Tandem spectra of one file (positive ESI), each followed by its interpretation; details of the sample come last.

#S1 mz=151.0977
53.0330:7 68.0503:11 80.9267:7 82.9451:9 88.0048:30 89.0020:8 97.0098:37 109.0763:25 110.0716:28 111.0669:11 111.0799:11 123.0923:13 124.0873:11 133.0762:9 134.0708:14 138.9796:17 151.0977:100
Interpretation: Ion formula probably C7H11N4+. Eluted at 8.8 min.

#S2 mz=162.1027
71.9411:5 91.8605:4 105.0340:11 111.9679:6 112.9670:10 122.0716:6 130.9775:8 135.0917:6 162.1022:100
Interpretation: Ion formula probably C9H12N3+. This spectrum alone may not be enough to confirm it. Eluted at 8.7 min.

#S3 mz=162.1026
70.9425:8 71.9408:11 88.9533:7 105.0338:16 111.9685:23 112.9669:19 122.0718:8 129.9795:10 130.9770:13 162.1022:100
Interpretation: Ion formula probably C9H12N3+. Eluted at 8.2 min.

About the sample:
Instrument: Q Exactive
Run type: blank
Method: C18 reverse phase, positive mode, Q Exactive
Data set: ONR Primary - Stool and Plasma
